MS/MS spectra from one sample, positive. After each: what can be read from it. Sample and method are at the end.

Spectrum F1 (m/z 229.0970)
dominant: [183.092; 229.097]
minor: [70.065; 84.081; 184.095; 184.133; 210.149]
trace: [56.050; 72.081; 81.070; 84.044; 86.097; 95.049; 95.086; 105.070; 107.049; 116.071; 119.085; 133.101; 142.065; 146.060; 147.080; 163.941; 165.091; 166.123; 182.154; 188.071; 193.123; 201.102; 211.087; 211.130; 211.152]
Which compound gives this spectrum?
Mass differences fit CH2O2 to 183.092. Ion formula probably C13H13N2O2+. It comes off at 115 s.
Possible structures for C13H12N2O2 [M+H]+ (probability): CC1=NC(C(=O)O)Cc2c1[nH]c1ccccc21, p=0.32; not listed, p=0.68

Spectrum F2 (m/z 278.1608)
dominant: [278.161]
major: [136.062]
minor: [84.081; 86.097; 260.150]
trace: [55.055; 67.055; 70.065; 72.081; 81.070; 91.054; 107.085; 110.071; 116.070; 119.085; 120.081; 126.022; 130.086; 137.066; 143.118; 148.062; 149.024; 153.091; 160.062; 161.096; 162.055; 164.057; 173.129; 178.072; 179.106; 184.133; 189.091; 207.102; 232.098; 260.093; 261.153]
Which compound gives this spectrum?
Mass differences fit H2O to 260.150. Tentative formulas, best first: C12H24NO6+ (82% of fragment height). The first would be C12H23NO6 as [M+H]+. Under C12H24NO6+: main product ions: 260.150 C12H22NO5+, 136.062 C4H10NO4+, 84.081 C5H10N+. It comes off at 116 s.

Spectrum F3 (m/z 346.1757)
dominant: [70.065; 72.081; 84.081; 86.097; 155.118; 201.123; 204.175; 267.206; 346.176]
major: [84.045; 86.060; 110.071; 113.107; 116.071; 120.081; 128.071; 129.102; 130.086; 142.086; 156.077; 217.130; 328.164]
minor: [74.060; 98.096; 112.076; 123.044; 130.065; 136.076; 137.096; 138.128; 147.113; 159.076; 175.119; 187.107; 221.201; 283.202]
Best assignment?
Mass differences fit H2O to 328.164. Ion formula probably C18H24N3O4+. It comes off at 117 s.

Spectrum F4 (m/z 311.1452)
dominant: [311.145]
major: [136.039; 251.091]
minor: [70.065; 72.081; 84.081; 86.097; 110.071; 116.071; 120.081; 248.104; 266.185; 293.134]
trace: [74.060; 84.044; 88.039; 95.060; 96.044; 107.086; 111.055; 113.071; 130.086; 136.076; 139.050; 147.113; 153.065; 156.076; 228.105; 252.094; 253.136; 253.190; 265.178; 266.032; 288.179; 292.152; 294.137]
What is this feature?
Mass differences fit H2O to 293.134. Ion formula probably C12H19N6O4+. This spectrum alone may not be enough to confirm it. It comes off at 118 s.
Possible structures for C6H9N3O2 [2M+H]+ (probability): histidine, NC(Cc1c[nH]cn1)C(=O)O, p=0.30; not listed, p=0.70

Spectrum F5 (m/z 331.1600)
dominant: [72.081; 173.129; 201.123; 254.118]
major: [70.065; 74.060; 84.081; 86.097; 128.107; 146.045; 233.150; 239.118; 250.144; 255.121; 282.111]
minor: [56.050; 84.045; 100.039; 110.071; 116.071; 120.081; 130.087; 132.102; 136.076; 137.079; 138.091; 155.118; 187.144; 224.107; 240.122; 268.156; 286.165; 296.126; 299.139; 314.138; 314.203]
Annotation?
Small ions: 86.097 C5H12N+, 84.081 C5H10N+, 74.060 C3H8NO+, 72.081 C4H10N+, 70.065 C4H8N+. Commonly read as 86.097 (leucine or isoleucine immonium), 84.081 (lysine or pipecolate immonium), 70.065 (proline immonium), though other structures fit. It comes off at 118 s.

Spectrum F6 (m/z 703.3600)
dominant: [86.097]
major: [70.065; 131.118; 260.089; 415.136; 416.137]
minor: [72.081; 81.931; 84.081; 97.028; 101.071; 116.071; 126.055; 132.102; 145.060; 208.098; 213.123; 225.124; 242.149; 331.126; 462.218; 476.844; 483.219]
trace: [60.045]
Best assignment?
Small ions: 116.071 C5H10NO2+, 101.071 C4H9N2O+, 86.097 C5H12N+, 84.081 C5H10N+, 70.065 C4H8N+. Commonly read as 86.097 (leucine or isoleucine immonium), 70.065 (proline immonium), though other structures fit. It comes off at 119 s.

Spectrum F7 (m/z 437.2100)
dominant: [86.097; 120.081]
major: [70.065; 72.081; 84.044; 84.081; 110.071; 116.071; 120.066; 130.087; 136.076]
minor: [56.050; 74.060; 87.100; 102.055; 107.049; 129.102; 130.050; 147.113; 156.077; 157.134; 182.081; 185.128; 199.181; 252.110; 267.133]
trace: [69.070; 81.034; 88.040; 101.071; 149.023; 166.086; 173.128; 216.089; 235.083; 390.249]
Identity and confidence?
Small ions: 120.081 C8H10N+, 86.097 C5H12N+, 84.081 C5H10N+, 72.081 C4H10N+, 70.065 C4H8N+. Commonly read as 120.081 (phenylalanine immonium), 86.097 (leucine or isoleucine immonium), 84.081 (lysine or pipecolate immonium), though other structures fit. Tentative formulas, best first: C22H33N2O5S+ (100% of fragment height). It comes off at 119 s.

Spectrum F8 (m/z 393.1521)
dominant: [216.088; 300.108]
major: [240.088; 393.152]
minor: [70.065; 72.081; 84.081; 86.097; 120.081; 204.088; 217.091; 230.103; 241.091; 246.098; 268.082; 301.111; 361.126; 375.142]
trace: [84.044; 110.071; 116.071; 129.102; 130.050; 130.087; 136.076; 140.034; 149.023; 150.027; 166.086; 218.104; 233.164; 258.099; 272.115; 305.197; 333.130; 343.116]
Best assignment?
Peaks explained: 300.108 C14H14N5O3+, 120.081 C8H10N+, 86.097 C5H12N+, 70.065 C4H8N+. Tentatively COC(=O)NC(C(=O)OC)C(O)Cc1c(C)nc2n(C)c3nc[nH]c3c(=O)n12 (C16H20N6O6, [M+H]+). Likely class: Carboxylic acids and derivatives. It comes off at 119 s.
Possible structures for C16H20N6O6 [M+H]+ (probability): COC(=O)NC(C(=O)OC)C(O)Cc1c(C)nc2n(C)c3nc[nH]c3c(=O)n12, p=0.65; COC(=O)NC(CC(O)c1c(C)nc2n(C)c3nc[nH]c3c(=O)n12)C(=O)OC (in silico), p=0.03; not listed, p=0.32

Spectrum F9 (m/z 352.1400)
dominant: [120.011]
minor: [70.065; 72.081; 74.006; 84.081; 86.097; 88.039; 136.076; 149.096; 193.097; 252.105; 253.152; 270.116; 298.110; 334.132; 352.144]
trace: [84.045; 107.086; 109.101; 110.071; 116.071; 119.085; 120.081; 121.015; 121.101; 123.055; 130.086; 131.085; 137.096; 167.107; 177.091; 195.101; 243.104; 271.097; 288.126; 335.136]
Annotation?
Mass differences fit H2O to 334.132. Main product ions: 334.132 C14H24NO6S+, 252.105 C13H18NO2S+, 120.011 C3H6NO2S+. Ion formula probably C14H26NO7S+. It comes off at 121 s.

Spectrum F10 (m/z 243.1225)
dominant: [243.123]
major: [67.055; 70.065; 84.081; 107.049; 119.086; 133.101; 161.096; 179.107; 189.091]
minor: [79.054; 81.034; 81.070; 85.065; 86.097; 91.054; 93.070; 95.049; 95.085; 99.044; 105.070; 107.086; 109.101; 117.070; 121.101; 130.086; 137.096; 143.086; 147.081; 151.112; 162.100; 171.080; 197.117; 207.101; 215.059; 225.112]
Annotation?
Mass differences fit 2 H2O to 207.101, 3 H2O to 189.091, CH2O2 + H2O to 179.107, C6H10O5 to 81.070. Small ions: 133.101 C10H13+, 119.086 C9H11+, 84.081 C5H10N+, 70.065 C4H8N+, 67.055 C5H7+. Commonly read as 84.081 (lysine or pipecolate immonium), 70.065 (proline immonium), though other structures fit. Tentative formulas, best first: C13H15N4O+ (92% of fragment height). It comes off at 122 s.

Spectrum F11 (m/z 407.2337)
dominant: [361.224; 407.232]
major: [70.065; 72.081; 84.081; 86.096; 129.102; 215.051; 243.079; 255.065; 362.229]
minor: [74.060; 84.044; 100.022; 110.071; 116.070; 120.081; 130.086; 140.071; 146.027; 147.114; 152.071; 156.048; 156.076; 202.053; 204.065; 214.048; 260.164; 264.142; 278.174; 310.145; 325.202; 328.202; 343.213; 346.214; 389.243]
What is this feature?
Small ions: 120.081 C8H10N+, 86.096 C5H12N+, 84.081 C5H10N+, 72.081 C4H10N+, 70.065 C4H8N+. Commonly read as 120.081 (phenylalanine immonium), 86.096 (leucine or isoleucine immonium), 84.081 (lysine or pipecolate immonium), though other structures fit. It comes off at 122 s.

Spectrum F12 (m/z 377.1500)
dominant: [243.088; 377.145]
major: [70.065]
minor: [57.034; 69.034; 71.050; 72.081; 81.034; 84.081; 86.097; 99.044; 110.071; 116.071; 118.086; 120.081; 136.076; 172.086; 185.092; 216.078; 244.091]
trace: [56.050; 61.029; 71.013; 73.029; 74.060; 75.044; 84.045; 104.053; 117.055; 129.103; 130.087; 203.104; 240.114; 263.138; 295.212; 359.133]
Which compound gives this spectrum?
Small ions: 86.097 C5H12N+, 84.081 C5H10N+, 72.081 C4H10N+, 70.065 C4H8N+, 57.034 C3H5O+. Commonly read as 70.065 (proline immonium), though other structures fit. It comes off at 123 s.

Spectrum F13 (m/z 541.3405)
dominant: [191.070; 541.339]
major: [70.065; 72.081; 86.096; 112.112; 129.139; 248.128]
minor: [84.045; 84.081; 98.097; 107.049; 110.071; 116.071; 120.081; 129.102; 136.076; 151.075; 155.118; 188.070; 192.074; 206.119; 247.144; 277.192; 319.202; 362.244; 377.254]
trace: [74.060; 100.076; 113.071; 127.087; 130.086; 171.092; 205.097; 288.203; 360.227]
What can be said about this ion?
Likely formula C30H44N4O5 ([M+H]+, ion C30H45N4O5+). It comes off at 123 s.

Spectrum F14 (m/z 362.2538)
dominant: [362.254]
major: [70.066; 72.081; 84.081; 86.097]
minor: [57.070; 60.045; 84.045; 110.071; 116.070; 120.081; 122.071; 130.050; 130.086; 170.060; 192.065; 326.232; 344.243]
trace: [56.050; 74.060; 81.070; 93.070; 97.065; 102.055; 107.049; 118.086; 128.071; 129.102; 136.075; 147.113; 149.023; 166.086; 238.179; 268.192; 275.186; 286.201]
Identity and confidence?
Mass differences fit H2O to 344.243, 2 H2O to 326.232. Small ions: 116.070 C5H10NO2+, 86.097 C5H12N+, 84.081 C5H10N+, 72.081 C4H10N+, 70.066 C4H8N+. Commonly read as 86.097 (leucine or isoleucine immonium), 84.081 (lysine or pipecolate immonium), 70.066 (proline immonium), though other structures fit. Tentative formulas, best first: C18H36NO6+ (96% of fragment height). The first would be C18H35NO6 as [M+H]+. It comes off at 123 s.

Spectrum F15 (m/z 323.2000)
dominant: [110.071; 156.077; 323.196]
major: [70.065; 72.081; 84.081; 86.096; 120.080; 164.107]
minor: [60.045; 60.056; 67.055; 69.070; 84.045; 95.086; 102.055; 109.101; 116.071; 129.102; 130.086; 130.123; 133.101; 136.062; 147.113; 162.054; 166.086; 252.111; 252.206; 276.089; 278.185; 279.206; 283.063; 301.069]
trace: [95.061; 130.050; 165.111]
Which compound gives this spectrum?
Small ions: 120.080 C8H10N+, 86.096 C5H12N+, 84.081 C5H10N+, 72.081 C4H10N+, 70.065 C4H8N+. Commonly read as 120.080 (phenylalanine immonium), 86.096 (leucine or isoleucine immonium), 84.081 (lysine or pipecolate immonium), though other structures fit. It comes off at 124 s.

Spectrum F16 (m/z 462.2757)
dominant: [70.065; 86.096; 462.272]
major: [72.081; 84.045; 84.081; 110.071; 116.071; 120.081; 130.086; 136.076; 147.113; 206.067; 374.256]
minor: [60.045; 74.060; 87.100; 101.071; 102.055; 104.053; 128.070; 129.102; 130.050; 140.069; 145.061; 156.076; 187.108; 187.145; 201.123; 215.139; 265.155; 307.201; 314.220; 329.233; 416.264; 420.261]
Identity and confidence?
Small ions: 116.071 C5H10NO2+, 86.096 C5H12N+, 84.081 C5H10N+, 72.081 C4H10N+, 70.065 C4H8N+. Commonly read as 86.096 (leucine or isoleucine immonium), 84.081 (lysine or pipecolate immonium), 70.065 (proline immonium), though other structures fit. It comes off at 126 s.

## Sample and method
Organism: Mus musculus
Instrument: Q Exactive
Preparation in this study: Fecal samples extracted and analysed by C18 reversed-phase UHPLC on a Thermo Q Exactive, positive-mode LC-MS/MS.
Medium: regular chow diet
Strain: C57BL/6N
Time: before sleep disruption
Latitude and longitude as deposited: 42.06 N, 87.67 W
Method: C18 RP UHPLC, Q Exactive, positive mode
Treatment: control (no sleep disruption)
Material: feces
Study: ONR MouseStudy
Tags: Sleep Disruption
